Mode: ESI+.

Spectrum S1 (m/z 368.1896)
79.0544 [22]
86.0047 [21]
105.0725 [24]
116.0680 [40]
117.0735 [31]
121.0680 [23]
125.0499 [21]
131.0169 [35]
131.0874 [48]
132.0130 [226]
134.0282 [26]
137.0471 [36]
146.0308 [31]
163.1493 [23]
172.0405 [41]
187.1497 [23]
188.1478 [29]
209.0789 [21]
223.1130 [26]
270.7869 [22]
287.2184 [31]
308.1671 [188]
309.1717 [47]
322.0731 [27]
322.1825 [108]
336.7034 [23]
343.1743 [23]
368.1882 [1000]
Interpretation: By mass alone: 163.1493 C12H19+, 79.0544 C6H7+. No formula scored well. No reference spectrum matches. RT 4.4 min.

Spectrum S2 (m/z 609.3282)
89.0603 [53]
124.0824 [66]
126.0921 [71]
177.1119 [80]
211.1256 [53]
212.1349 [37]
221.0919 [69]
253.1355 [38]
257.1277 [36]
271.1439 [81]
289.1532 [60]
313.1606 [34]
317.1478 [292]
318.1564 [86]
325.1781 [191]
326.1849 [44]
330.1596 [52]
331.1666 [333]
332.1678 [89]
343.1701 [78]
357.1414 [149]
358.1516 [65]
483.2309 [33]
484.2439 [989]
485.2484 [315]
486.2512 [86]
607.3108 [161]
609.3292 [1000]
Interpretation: Ion formula probably C33H45N4O7+. This scan alone may not settle the call. RT 4.4 min.

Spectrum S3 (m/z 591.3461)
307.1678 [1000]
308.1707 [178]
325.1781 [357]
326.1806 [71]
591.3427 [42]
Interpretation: Ion formula probably C38H48NaO4+. Class: Steroids and steroid derivatives. Estimated probability 0.82. RT 4.4 min.
Annotated peaks: 307.1678 C19H24NaO2+; 325.1781 C19H26NaO3+; 591.3427 precursor

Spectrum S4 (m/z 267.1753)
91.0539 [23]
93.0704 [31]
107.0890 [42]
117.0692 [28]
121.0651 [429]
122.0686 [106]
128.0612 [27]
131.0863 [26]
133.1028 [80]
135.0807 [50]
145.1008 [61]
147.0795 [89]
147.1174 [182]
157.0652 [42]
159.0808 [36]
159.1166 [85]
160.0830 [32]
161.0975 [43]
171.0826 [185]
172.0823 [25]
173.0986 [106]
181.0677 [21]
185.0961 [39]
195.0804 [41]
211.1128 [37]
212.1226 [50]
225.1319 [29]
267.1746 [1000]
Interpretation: Ion formula C19H23O+; adduct and structure open. This scan alone may not settle the call. Estimated probability 0.97. RT 4.4 min.
Annotated peaks: 91.0539 C7H7+; 93.0704 C7H9+; 121.0651 C8H9O+; 131.0863 C10H11+; 133.1028 C10H13+; 135.0807 C9H11O+; 147.1174 C11H15+; 157.0652 C11H9O+; 159.0808 C11H11O+; 161.0975 C11H13O+; 211.1128 C15H15O+ (loss of C4H8); 267.1746 precursor
Ranked candidates: Androsta-1,4-Dien-3,17-Dione, CC12C=CC(=O)C=C1CCC1C2CCC2(C)C(=O)CCC12 as [M+H-H2O]+, p=0.23; CC12C=CC(=O)C=C1C=CC1C2CCC2(C)C(O)CCC12 as [M+H-H2O]+, p=0.07; 7alpha,17beta-Dihydroxyandrosta-1,4-dien-3-one, CC12C=CC(=O)C=C1CC(O)C1C2CCC2(C)C(O)CCC12 as [M+H-2H2O]+, p=0.03; none of these, p=0.67

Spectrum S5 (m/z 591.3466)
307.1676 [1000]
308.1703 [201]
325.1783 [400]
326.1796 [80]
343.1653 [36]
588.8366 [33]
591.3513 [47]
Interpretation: Likely Androsta-1,4-Dien-3,17-Dione, CC12C=CC(=O)C=C1CCC1C2CCC2(C)C(=O)CCC12 (C19H24O2, [2M+Na]+). Class: Steroids and steroid derivatives. Another ion of the same compound would help confirm this. Estimated probability 0.71. RT 4.5 min.
Annotated peaks: 307.1676 C19H24NaO2+; 325.1783 C19H26NaO3+; 591.3513 precursor

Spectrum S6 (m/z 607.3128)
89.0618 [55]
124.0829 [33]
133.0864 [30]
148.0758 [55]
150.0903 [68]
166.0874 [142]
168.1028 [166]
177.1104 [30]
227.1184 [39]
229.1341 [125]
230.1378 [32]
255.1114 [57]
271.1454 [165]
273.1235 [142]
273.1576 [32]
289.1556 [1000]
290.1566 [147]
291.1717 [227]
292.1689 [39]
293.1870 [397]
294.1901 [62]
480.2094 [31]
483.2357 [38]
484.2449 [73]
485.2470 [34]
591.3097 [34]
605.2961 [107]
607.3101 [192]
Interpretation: Ion formula probably C33H43N4O7+. Estimated probability 0.51. RT 4.5 min.
Annotated peaks: 148.0758 C9H10NO+; 166.0874 C9H12NO2+; 168.1028 C9H14NO2+; 229.1341 C14H17N2O+; 271.1454 C16H19N2O2+; 273.1235 C15H17N2O3+; 289.1556 C16H21N2O3+; 291.1717 C16H23N2O3+; 293.1870 C16H25N2O3+; 484.2449 C26H34N3O6+; 607.3101 precursor

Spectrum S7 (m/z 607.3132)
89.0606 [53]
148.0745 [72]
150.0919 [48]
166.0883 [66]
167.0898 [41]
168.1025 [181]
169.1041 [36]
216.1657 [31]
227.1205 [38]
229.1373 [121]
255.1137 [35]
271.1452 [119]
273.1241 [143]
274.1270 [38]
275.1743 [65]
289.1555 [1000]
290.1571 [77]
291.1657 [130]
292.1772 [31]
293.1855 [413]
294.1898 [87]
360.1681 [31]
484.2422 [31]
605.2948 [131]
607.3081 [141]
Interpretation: Ion formula probably C33H43N4O7+. Estimated probability 0.51. RT 4.5 min.
Annotated peaks: 150.0919 C9H12NO+; 168.1025 C9H14NO2+; 271.1452 C16H19N2O2+; 273.1241 C15H17N2O3+; 289.1555 C16H21N2O3+

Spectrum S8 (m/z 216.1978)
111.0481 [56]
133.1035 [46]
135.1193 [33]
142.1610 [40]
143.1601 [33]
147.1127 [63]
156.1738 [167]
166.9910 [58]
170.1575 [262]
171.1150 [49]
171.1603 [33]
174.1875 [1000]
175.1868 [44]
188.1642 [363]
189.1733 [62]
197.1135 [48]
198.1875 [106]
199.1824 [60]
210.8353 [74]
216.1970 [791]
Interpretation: Neutral losses: H2O to 198.1875, C2H2O to 174.1875, C2H6O to 170.1575. No formula scored well. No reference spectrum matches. RT 4.5 min.

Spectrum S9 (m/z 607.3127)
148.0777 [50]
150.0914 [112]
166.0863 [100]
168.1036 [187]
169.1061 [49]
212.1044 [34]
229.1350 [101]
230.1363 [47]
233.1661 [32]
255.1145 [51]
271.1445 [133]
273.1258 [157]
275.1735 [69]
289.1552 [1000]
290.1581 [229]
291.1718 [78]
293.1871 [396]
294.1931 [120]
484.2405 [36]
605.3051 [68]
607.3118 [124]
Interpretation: Ion formula probably C33H43N4O7+. Estimated probability 0.51. RT 4.5 min.
Annotated peaks: 150.0914 C9H12NO+; 168.1036 C9H14NO2+; 229.1350 C14H17N2O+; 255.1145 C15H15N2O2+; 271.1445 C16H19N2O2+; 273.1258 C15H17N2O3+; 275.1735 C11H23N4O4+; 289.1552 C16H21N2O3+; 291.1718 C16H23N2O3+; 293.1871 C16H25N2O3+; 607.3118 precursor

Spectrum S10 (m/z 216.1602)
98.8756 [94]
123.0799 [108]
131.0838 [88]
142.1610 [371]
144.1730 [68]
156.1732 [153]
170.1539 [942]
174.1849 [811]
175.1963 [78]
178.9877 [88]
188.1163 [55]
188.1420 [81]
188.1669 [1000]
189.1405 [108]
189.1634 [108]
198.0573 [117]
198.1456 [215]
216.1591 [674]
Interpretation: Ion formula C11H22NO3+; adduct and structure open. This scan alone may not settle the call. RT 4.5 min.

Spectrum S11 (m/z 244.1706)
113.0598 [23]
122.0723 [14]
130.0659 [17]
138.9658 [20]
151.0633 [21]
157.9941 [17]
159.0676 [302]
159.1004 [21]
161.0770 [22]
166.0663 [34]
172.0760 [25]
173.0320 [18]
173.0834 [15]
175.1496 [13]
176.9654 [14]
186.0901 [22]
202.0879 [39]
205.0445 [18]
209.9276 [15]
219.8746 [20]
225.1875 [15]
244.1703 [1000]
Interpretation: Ion formula C16H22NO+; adduct and structure open. RT 4.5 min.

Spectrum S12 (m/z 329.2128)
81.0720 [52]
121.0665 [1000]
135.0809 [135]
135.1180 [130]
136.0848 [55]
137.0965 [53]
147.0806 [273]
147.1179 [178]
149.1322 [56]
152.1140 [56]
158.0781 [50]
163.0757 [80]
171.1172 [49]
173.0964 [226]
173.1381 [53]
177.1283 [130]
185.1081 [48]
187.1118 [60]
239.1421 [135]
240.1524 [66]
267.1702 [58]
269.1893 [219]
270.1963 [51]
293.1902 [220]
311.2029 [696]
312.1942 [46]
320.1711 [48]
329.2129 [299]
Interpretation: Likely formula C21H28O3 ([M+H]+, ion C21H29O3+). Class: Steroids and steroid derivatives. Estimated probability 0.76. RT 4.6 min.
Annotated peaks: 135.0809 C9H11O+; 135.1180 C10H15+; 137.0965 C9H13O+; 147.0806 C10H11O+; 147.1179 C11H15+; 163.0757 C10H11O2+; 171.1172 C13H15+; 173.0964 C12H13O+; 177.1283 C12H17O+; 187.1118 C13H15O+; 293.1902 C21H25O+ (loss of 2 H2O); 311.2029 C21H27O2+ (loss of H2O); 329.2129 precursor

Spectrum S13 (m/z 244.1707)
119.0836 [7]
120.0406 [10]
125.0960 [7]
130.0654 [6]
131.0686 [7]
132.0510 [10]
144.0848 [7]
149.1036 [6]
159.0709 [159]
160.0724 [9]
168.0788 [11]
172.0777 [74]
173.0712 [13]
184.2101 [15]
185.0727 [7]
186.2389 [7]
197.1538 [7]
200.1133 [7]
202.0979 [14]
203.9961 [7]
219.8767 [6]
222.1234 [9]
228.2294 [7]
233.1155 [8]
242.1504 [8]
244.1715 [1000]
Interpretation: Ion formula C16H22NO+; adduct and structure open. This scan alone may not settle the call. RT 4.6 min.

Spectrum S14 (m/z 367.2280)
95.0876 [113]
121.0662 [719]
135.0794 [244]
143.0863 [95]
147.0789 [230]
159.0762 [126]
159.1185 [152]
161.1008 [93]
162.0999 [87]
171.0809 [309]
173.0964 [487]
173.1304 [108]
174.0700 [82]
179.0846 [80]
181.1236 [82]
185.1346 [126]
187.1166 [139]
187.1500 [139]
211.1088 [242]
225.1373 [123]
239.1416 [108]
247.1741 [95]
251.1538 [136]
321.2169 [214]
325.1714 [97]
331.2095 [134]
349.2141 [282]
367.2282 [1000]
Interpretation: Ion formula C24H31O3+; adduct and structure open. RT 4.6 min.

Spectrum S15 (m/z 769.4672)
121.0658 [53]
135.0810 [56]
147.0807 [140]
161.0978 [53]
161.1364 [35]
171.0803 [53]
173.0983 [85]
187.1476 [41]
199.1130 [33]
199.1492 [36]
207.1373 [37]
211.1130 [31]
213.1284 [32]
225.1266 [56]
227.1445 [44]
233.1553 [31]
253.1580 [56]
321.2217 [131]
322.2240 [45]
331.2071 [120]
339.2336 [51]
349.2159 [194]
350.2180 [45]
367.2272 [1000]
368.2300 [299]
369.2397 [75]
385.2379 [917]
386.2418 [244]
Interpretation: Ion formula probably C48H65O8+. Estimated probability 0.82. RT 4.6 min.
Annotated peaks: 121.0658 C8H9O+; 135.0810 C9H11O+; 147.0807 C10H11O+; 161.0978 C11H13O+; 227.1445 C16H19O+; 321.2217 C23H29O+; 331.2071 C24H27O+; 339.2336 C23H31O2+; 367.2272 C24H31O3+; 385.2379 C24H33O4+

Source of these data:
Organism or sample type: Homo sapiens
Mass spectrometer: maXis impact HD
Study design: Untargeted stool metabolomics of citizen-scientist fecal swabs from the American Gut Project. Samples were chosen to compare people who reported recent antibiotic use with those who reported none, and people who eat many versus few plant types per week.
Extract: 90% ethanol-water
Method: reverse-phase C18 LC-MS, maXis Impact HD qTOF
Material: stool (fecal swab)
Project: American Gut Phase 1 - Metabolomics
Accession: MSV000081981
